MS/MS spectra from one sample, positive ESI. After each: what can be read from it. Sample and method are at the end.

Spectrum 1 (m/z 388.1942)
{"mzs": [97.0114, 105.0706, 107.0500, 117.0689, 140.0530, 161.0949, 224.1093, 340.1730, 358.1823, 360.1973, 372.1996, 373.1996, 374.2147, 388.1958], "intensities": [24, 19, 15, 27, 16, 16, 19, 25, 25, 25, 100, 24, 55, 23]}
Neutral losses: CO to 360.1973, CH2O to 358.1823. Fragments with one fitting formula: 107.0500 C7H7O+, 105.0706 C8H9+. No formula scored well. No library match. Retention time: 3.0 min.

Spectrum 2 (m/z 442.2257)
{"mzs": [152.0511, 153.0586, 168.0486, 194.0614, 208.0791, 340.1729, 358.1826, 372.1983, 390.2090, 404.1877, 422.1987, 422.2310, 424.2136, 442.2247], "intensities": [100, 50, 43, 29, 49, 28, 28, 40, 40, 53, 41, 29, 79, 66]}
Neutral losses: H2O to 424.2136. Formula candidates: C20H37NNaO6S+ 0.13. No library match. Retention time: 3.0 min.

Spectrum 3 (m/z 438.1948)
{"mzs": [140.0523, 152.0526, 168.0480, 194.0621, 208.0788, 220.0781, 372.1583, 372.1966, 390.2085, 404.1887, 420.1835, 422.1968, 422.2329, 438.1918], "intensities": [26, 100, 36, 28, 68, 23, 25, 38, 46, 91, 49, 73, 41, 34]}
Neutral losses: H2O to 420.1835. Formula candidates: C22H32NO6S+ 0.67. Top candidate: [M+H]+ of C22H31NO6S. Under C22H32NO6S+: main product ions: 420.1835 C22H30NO5S+, 220.0781 C12H14NOS+, 208.0788 C11H14NOS+, 194.0621 C10H12NOS+, 168.0480 C8H10NOS+, 140.0523 C7H10NS+. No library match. Retention time: 3.0 min.

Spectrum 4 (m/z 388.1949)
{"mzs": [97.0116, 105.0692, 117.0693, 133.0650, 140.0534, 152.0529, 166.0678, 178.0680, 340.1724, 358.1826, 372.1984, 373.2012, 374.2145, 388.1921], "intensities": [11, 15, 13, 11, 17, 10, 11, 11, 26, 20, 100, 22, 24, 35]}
Neutral losses: CH2O to 358.1826. Fragments with one fitting formula: 117.0693 C9H9+, 105.0692 C8H9+. Formula candidates: C22H30NO3S+ 0.48. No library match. Retention time: 3.1 min.

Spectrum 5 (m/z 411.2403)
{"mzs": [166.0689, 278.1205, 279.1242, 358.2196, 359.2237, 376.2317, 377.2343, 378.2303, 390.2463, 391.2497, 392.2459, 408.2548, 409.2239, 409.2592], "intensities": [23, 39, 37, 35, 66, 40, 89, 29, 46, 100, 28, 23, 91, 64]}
No formula scored well. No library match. Retention time: 3.1 min.

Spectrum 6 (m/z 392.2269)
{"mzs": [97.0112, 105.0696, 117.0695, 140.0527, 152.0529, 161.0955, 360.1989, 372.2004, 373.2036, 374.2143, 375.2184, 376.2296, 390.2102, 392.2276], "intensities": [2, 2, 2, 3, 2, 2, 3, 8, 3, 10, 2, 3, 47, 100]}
Tentative composition C22H34NO3S+. Retention time: 3.1 min.

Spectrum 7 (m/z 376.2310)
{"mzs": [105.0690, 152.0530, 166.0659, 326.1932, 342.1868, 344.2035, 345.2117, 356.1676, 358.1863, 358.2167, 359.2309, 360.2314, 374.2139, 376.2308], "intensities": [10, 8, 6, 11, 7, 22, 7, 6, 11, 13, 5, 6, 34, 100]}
Neutral losses: CH4O to 344.2035. No formula scored well. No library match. Retention time: 3.1 min.

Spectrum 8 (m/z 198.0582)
{"mzs": [94.0684, 111.0276, 111.0475, 138.0363, 139.0411, 166.0324, 167.0359, 184.0426, 185.0457, 186.0401, 196.0779, 198.0566], "intensities": [4, 8, 8, 30, 6, 72, 7, 100, 14, 7, 6, 27], "ann": ["", "", "", "C7H8NS+", "", "C8H8NOS+", "", "C8H10NO2S+", "", "", "", "C9H12NO2S+ (precursor)"]}
Ion C9H12NO2S+, likely [M+H]+ of C9H11NO2S; structure open. Estimated probability 0.70. Retention time: 3.1 min.

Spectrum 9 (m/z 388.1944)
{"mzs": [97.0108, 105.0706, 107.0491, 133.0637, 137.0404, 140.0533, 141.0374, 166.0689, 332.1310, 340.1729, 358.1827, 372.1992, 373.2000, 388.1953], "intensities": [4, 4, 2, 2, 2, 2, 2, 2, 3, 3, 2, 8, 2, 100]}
Neutral losses: CH2O to 358.1827, C4H8 to 332.1310. Fragments with one fitting formula: 105.0706 C8H9+. Formula candidates: C22H30NO3S+ 0.42. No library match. Retention time: 3.1 min.

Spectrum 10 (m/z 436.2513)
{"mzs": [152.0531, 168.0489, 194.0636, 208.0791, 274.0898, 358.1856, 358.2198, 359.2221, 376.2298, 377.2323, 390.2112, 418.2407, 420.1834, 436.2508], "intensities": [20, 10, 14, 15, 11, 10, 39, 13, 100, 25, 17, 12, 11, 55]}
Neutral losses: H2O to 418.2407, C2H4O2 to 376.2298. No formula scored well. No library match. Retention time: 3.1 min.

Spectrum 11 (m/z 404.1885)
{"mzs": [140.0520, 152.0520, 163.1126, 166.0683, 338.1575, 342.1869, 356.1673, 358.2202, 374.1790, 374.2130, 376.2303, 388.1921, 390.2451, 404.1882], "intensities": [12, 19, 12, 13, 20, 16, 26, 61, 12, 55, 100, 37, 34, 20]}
Tentative composition C22H30NO4S+. A better scan would help confirm this. Some main peaks are unassigned, so the spectrum may be mixed. Retention time: 3.1 min.

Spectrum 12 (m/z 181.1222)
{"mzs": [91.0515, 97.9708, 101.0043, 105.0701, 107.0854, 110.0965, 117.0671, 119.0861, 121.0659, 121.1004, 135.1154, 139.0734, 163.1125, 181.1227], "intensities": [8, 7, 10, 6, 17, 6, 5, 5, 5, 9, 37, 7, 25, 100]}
Ion formula C11H17O2+; adduct and structure open. A better scan would help confirm this. Retention time: 3.2 min.

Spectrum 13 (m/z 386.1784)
{"mzs": [97.0101, 105.0697, 117.0700, 133.0645, 135.0815, 140.0522, 166.0685, 180.0837, 203.1041, 204.1056, 216.0886, 356.1691, 358.1826, 372.2010], "intensities": [41, 36, 30, 33, 36, 78, 35, 31, 100, 58, 30, 88, 48, 36], "ann": ["C5H5S+", "C8H9+", "C9H9+", "C9H9O+", "", "C7H10NS+", "", "C10H14NS+", "", "C9H18NO2S+", "", "C21H26NO2S+", "C21H28NO2S+", ""]}
Tentative composition C22H28NO3S+. Another ion of the same compound would help confirm this. Estimated probability 0.70. Retention time: 3.2 min.

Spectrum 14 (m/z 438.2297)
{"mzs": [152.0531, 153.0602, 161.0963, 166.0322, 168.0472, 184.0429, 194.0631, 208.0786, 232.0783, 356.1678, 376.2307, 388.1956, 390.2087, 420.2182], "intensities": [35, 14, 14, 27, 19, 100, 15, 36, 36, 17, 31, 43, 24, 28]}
Neutral losses: H2O to 420.2182. Formula candidates: C23H36NO5S+ 0.62. Top candidate: [M+H]+ of C23H35NO5S. Under C23H36NO5S+: fragments: 420.2182 C23H34NO4S+, 390.2087 C22H32NO3S+, 388.1956 C22H30NO3S+, 376.2307 C22H34NO2S+, 356.1678 C21H26NO2S+, 232.0783 C13H14NOS+, 208.0786 C11H14NOS+, 194.0631 C10H12NOS+, 184.0429 C8H10NO2S+, 168.0472 C8H10NOS+, 166.0322 C8H8NOS+, 161.0963 C11H13O+. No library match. Retention time: 3.3 min.

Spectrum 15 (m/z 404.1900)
{"mzs": [140.0532, 152.0530, 153.0605, 161.0959, 168.0481, 194.0634, 302.1216, 354.1521, 372.1610, 374.2146, 376.2295, 386.1801, 388.1918, 404.1884], "intensities": [23, 53, 18, 19, 45, 32, 24, 35, 42, 83, 32, 50, 39, 100], "ann": ["C7H10NS+", "", "C8H11NS+•", "C11H13O+", "C8H10NOS+", "C10H12NOS+", "C17H20NO2S+", "C21H24NO2S+", "C21H26NO3S+", "", "", "C22H28NO3S+", "", "C22H30NO4S+ (precursor)"]}
Tentative composition C22H30NO4S+. Estimated probability 0.75. Retention time: 3.3 min.

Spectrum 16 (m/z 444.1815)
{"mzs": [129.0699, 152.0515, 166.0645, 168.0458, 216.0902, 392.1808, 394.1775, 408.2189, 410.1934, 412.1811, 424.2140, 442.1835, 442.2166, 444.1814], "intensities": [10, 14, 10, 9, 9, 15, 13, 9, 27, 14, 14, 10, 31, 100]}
Neutral losses: H2S to 410.1934. Fragments with one fitting formula: 129.0699 C10H9+. No formula scored well. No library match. Retention time: 3.3 min.

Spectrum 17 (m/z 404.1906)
{"mzs": [152.0534, 154.0678, 168.0476, 194.0639, 208.0795, 340.1710, 354.1524, 358.1837, 372.1620, 374.2151, 386.1794, 388.1935, 390.2103, 404.1895], "intensities": [75, 27, 39, 45, 48, 21, 34, 23, 30, 39, 43, 21, 53, 100], "ann": ["", "C8H12NS+", "C8H10NOS+", "C10H12NOS+", "C11H14NOS+", "C21H26NOS+", "C21H24NO2S+", "C21H28NO2S+", "C21H26NO3S+", "", "C22H28NO3S+", "", "", "C22H30NO4S+ (precursor)"]}
Tentative composition C22H30NO4S+. Estimated probability 0.75. Retention time: 3.3 min.

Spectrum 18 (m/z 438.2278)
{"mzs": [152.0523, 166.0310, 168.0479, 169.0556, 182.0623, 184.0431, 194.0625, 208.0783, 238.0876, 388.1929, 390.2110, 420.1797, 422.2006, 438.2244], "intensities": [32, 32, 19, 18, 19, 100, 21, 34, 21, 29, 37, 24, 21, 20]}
No formula scored well. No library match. Retention time: 3.3 min.

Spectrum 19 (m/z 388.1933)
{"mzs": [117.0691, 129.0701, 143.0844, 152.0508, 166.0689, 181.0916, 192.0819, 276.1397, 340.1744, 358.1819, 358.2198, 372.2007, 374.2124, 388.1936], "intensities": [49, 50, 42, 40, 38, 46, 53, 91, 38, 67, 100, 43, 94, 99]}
Neutral losses: CH2O to 358.1819. Fragments with one fitting formula: 129.0701 C10H9+. No formula scored well. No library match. Retention time: 3.4 min.

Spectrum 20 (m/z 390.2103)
{"mzs": [97.0115, 129.0691, 152.0531, 166.0680, 178.0685, 180.0829, 192.0833, 208.0806, 262.1254, 276.1413, 342.1909, 358.2198, 374.2151, 390.2098], "intensities": [20, 22, 36, 58, 22, 22, 27, 20, 45, 48, 21, 87, 100, 99], "ann": ["C5H5S+", "C10H9+", "", "", "C10H12NS+", "C10H14NS+", "C11H14NS+", "", "C15H20NOS+", "C16H22NOS+", "", "", "", "C22H32NO3S+ (precursor)"]}
Ion C22H32NO3S+, likely [M+H]+ of C22H31NO3S; structure open. Estimated probability 0.72. Retention time: 3.4 min.

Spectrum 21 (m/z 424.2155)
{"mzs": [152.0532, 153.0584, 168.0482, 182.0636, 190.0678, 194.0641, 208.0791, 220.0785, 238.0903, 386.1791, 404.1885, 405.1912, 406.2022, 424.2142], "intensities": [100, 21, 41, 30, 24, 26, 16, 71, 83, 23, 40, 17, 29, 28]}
Formula candidates: C22H34NO5S+ 0.79. Top candidate: [M+H]+ of C22H33NO5S. Under C22H34NO5S+: fragments: 406.2022 C22H32NO4S+, 238.0903 C12H16NO2S+, 220.0785 C12H14NOS+, 208.0791 C11H14NOS+, 194.0641 C10H12NOS+, 190.0678 C11H12NS+, 182.0636 C9H12NOS+, 168.0482 C8H10NOS+. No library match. Retention time: 3.5 min.

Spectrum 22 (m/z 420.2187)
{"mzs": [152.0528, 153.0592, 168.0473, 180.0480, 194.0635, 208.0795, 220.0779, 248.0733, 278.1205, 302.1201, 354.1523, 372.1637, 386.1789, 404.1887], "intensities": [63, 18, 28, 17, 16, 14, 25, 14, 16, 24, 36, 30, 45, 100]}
Formula candidates: C23H34NO4S+ 0.33. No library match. Retention time: 3.5 min.

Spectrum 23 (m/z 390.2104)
{"mzs": [140.0530, 152.0522, 166.0692, 178.0675, 180.0854, 192.0839, 262.1272, 276.1420, 342.1869, 358.2201, 374.2154, 375.2174, 388.1931, 390.2095], "intensities": [13, 19, 33, 13, 14, 15, 39, 31, 21, 43, 100, 27, 17, 73], "ann": ["C7H10NS+", "", "", "C10H12NS+", "", "C11H14NS+", "C15H20NOS+", "C16H22NOS+", "C21H28NOS+", "", "", "", "", "C22H32NO3S+ (precursor)"]}
Ion C22H32NO3S+, likely [M+H]+ of C22H31NO3S; structure open. Estimated probability 0.72. Retention time: 3.5 min.

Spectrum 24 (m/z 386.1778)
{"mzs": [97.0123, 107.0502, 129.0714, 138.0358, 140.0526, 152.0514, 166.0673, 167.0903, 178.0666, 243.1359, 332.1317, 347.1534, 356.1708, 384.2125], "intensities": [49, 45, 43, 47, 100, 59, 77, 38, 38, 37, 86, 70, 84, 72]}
Fragments with one fitting formula: 107.0502 C7H7O+. No formula scored well. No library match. Retention time: 3.5 min.

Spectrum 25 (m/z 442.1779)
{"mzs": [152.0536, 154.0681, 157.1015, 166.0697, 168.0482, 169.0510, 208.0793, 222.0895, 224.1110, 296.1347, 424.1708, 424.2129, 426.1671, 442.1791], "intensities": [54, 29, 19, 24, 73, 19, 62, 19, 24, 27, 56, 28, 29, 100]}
Fragments with one fitting formula: 157.1015 C12H13+. Formula candidates: C23H28N3O4S+ 0.08. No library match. Retention time: 3.5 min.

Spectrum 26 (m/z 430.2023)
{"mzs": [97.0108, 109.0643, 152.0532, 153.0601, 166.0678, 169.0594, 181.0515, 253.1369, 280.1343, 360.2068, 376.2286, 392.2218, 428.1861, 430.2024], "intensities": [7, 6, 8, 9, 9, 7, 7, 6, 7, 6, 11, 10, 11, 100], "ann": ["C5H5S+", "C7H9O+", "", "C8H11NS+•", "", "", "C12H7NO+•", "", "C13H23NNaO2S+", "C20H33NaO2S+•", "", "", "", "C22H33NNaO4S+ (precursor)"]}
Tentative composition C22H33NNaO4S+. Another ion of the same compound would help confirm this. Estimated probability 0.89. Retention time: 3.5 min.

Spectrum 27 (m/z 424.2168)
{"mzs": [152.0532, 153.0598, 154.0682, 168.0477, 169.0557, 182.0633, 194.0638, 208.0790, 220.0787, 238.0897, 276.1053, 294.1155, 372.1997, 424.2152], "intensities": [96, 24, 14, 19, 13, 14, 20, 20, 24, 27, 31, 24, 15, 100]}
Formula candidates: C22H34NO5S+ 0.29. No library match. Retention time: 3.6 min.

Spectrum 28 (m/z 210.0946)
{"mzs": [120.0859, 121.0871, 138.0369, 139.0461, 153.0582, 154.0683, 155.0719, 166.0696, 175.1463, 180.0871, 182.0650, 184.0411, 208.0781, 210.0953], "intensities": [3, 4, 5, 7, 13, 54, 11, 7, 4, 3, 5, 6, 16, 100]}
Formula candidates: C11H16NOS+ 0.34. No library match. Retention time: 3.6 min.

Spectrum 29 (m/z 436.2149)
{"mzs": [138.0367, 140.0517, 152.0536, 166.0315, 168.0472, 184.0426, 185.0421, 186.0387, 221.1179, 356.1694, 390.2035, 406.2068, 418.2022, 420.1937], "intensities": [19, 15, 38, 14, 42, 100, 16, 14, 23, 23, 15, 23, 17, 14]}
Neutral losses: H2O to 418.2022. Formula candidates: C23H34NO5S+ 0.74. Top candidate: [M+H]+ of C23H33NO5S. Under C23H34NO5S+: assigned ions: 418.2022 C23H32NO4S+, 406.2068 C22H32NO4S+, 356.1694 C21H26NO2S+, 221.1179 C13H17O3+, 186.0387 C7H8NO5+, 185.0421 C12H9S+, 184.0426 C8H10NO2S+, 168.0472 C8H10NOS+, 166.0315 C8H8NOS+, 140.0517 C7H10NS+, 138.0367 C7H8NS+. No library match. Retention time: 3.7 min.

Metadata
Organism: Cyanobacteria
Acquired on: maXis
Study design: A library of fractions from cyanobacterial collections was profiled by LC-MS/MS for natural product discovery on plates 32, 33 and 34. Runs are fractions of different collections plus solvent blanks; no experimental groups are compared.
Dataset: Cyanobacteria Plate 32 33 34
